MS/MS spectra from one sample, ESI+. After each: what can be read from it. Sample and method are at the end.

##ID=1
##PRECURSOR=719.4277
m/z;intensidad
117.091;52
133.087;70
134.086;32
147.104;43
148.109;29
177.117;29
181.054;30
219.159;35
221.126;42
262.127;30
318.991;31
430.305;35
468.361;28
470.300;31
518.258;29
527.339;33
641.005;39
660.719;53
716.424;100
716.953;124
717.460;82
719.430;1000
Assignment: No annotation. Eluted at 287 s.

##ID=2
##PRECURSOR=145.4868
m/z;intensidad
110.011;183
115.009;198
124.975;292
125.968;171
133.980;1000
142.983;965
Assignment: Reads as inorganic or metal-containing ion. Confidence 0.80. Eluted at 288 s.

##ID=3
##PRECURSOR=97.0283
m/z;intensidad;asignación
79.018;1000;C5H3O+ (H2O lost)
90.198;517;
Assignment: Tentative composition C5H5O2+. This scan alone may not settle the call. Confidence 0.77. Eluted at 297 s.

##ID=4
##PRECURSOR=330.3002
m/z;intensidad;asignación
123.114;89;
124.116;96;
139.044;76;
182.942;106;
184.944;103;
211.017;110;
216.119;73;
229.101;78;
258.890;106;
264.266;410;C18H34N+ (CH6O3 lost)
274.873;70;
276.265;74;
277.263;80;
291.915;104;
292.267;146;
294.279;1000;C19H36NO+ (2 H2O lost)
295.280;230;
312.290;121;C19H38NO2+ (H2O lost)
312.922;167;
313.916;103;
318.669;79;
330.301;154;precursor
Assignment: Tentative composition C19H40NO3+. Confidence 0.86. Eluted at 301 s.

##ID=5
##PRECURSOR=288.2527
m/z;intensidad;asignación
88.077;147;C4H10NO+
106.086;686;C4H12NO2+
216.095;26;
226.220;27;
227.197;240;
228.185;34;
248.941;22;
258.898;24;
264.918;35;
270.241;68;C16H32NO2+ (H2O lost)
271.167;23;
288.254;1000;precursor
Assignment: Tentatively Lauryl diethanolamide, CCCCCCCCCCCC(=O)N(CCO)CCO or a related isomer (C16H33NO3, [M+H]+). This scan alone may not settle the call. Confidence 0.55. Eluted at 314 s.
Candidates for C16H33NO3 [M+H]+, with the chance of each: Lauryl diethanolamide, CCCCCCCCCCCC(=O)N(CCO)CCO: 35%; other: 65%

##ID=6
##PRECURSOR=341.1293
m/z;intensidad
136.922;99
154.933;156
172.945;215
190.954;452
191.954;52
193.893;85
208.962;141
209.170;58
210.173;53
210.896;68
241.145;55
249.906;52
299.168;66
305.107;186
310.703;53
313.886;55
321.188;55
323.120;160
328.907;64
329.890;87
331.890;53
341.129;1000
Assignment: Losses from the precursor: H2O to 323.120, 2 H2O to 305.107. Eluted at 327 s.

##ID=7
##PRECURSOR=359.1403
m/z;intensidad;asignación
136.925;81;
154.933;136;
172.944;209;
190.952;169;
191.941;45;
208.965;109;
213.188;49;
213.917;51;
236.918;50;
243.163;105;
283.099;40;
305.110;154;C22H13N2+ (3 H2O lost)
323.119;137;C22H15N2O+ (2 H2O lost)
324.132;66;
329.895;47;
341.130;1000;C22H17N2O2+ (H2O lost)
342.132;97;
343.116;102;
343.149;70;
348.813;47;
348.895;54;
359.141;831;precursor
Assignment: Tentative composition C22H19N2O3+. This ion alone may not settle the call. Confidence 0.55. Eluted at 327 s.

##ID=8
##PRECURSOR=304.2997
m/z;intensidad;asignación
91.054;100;C7H7+
133.086;9;
178.073;17;
211.068;10;
212.237;197;C14H30N+ (C7H8 lost)
213.203;15;
213.235;43;
217.200;13;
261.062;9;
285.169;7;
285.286;8;
286.933;12;
292.036;15;
304.300;1000;precursor
Assignment: Ion formula C21H38N+; adduct and structure open. Likely class: Benzene and substituted derivatives. This scan alone may not settle the call. Confidence 0.98. Eluted at 342 s.

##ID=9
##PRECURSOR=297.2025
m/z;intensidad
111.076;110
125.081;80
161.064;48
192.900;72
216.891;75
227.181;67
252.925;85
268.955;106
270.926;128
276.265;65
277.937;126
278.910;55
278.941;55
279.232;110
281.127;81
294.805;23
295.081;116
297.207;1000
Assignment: Ion formula C15H30NaO4+; adduct and structure open. This ion alone may not settle the call. Eluted at 349 s.

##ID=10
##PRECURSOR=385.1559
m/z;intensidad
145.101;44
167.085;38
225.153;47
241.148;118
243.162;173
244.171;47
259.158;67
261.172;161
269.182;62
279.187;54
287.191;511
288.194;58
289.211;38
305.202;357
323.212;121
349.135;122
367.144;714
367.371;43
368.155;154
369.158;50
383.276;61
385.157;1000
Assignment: Losses from the precursor: H2O to 367.144, 2 H2O to 349.135, SO3 to 305.202. Tentative formulas, best first: C21H25N2O3S+ 0.08. Eluted at 350 s.

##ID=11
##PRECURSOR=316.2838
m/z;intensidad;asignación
88.078;149;
103.073;52;
106.086;766;C4H12NO2+
123.115;29;
177.087;31;
237.867;33;
245.913;46;
251.010;28;
253.190;44;
255.229;201;C16H31O2+ (C2H7NO lost)
256.239;79;
261.911;49;
263.887;47;
298.267;62;
299.171;23;
299.197;33;
299.277;23;
314.683;52;
316.285;1000;precursor
Assignment: Tentative composition C18H38NO3+. This scan alone may not settle the call. Confidence 0.72. Eluted at 357 s.
Candidates for C18H37NO3 [M+H]+, with the chance of each: N,N-bis(2-hydroxyethyl)tetradecanamide, CCCCCCCCCCCCCC(=O)N(CCO)CCO: 22%; other: 78%

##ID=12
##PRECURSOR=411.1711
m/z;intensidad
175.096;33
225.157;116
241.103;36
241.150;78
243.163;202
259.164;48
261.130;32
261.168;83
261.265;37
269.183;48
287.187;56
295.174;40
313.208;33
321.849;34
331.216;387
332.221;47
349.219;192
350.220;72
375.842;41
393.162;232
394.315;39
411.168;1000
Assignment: Losses from the precursor: H2O to 393.162, SO3 to 331.216. Eluted at 363 s.

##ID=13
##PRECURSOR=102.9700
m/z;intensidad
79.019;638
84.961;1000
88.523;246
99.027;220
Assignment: Reads as inorganic or metal-containing ion. This scan alone may not settle the call. Confidence 0.76. Eluted at 366 s.

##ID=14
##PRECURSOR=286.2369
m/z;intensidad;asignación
76.013;54;
76.039;1000;C2H6NO2+
83.085;48;C6H11+
85.107;64;
95.087;56;C7H11+
110.102;37;
123.114;42;
134.090;47;
137.134;42;C10H17+
193.194;41;C14H25+ (C2H7NO3 lost)
194.210;42;
207.916;59;
210.875;46;
211.206;499;C14H27O+ (C2H5NO2 lost)
212.204;42;
220.099;35;
240.239;38;
264.913;39;
267.131;36;
277.094;42;
286.238;498;precursor
Assignment: [M+H]+ of C16H31NO3; probably Gly-C14:0, CCCCCCCCCCCCCC(=O)NCC(=O)O or a near isomer. This scan alone may not settle the call. Confidence 0.78. Eluted at 368 s.
Candidates for C16H31NO3 [M+H]+, with the chance of each: Gly-C14:0, CCCCCCCCCCCCCC(=O)NCC(=O)O: 35%; other: 65%

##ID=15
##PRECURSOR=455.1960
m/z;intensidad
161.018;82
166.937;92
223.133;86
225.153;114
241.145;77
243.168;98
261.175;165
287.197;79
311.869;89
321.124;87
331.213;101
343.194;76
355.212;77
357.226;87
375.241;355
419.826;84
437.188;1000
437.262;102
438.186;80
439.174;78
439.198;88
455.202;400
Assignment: Losses from the precursor: H2O to 437.188, SO3 to 375.241. Eluted at 370 s.

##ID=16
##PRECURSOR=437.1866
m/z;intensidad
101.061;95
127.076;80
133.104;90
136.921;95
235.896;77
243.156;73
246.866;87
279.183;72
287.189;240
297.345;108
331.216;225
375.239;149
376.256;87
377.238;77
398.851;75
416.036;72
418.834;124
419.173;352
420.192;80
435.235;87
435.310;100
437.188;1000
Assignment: Losses from the precursor: H2O to 419.173. Fragments with one fitting formula: 101.061 C5H9O2+. Tentative formulas, best first: C20H29N4O5S+ 0.23. Eluted at 371 s.

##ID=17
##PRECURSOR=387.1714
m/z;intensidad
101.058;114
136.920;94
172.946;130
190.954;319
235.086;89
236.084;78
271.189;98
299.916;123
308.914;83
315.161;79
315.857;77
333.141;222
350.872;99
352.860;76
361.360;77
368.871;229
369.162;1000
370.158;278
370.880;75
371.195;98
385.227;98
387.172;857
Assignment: Losses from the precursor: H2O to 369.162, 3 H2O to 333.141. Eluted at 373 s.

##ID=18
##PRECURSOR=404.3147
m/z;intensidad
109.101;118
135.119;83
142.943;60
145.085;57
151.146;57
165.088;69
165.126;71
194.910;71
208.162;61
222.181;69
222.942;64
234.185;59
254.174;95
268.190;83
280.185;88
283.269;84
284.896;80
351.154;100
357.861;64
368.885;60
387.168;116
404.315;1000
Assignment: Tentative composition C25H42NO3+. Eluted at 375 s.

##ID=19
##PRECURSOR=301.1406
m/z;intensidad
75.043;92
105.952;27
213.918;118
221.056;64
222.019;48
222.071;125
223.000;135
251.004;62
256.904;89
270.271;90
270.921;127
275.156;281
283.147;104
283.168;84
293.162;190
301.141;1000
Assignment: Ion formula C16H22NaO4+; adduct and structure open. This ion alone may not settle the call. Some main peaks are unassigned, so the spectrum may be mixed. Eluted at 376 s.

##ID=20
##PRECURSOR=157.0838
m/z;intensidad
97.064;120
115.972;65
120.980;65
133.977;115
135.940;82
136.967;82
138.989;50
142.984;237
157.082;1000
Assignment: Reads as inorganic or metal-containing ion. This scan alone may not settle the call. Confidence 0.72. Eluted at 380 s.

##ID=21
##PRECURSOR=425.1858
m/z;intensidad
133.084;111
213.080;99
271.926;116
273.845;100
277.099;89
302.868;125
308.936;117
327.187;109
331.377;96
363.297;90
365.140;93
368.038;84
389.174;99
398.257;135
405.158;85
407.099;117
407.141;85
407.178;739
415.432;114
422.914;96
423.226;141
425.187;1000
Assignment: Losses from the precursor: H2O to 407.178. Tentative formulas, best first: C27H25N2O3+ 0.39; C20H30N2O6P+ 0.19. Eluted at 385 s.

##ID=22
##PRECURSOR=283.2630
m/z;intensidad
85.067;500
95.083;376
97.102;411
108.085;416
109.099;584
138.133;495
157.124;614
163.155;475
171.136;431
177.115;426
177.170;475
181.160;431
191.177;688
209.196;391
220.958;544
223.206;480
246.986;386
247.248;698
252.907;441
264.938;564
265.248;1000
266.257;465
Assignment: Tentative composition C18H35O2+. Some main peaks are unassigned, so the spectrum may be mixed. Eluted at 385 s.

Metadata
Species: Homo sapiens
Acquired on: maXis
This injection: extract: ethanol-water 1:1; material: facial skin swab; clinical group: healthy; method: C18 reverse phase, ESI positive, maXis
Title: Shiseido skin samples
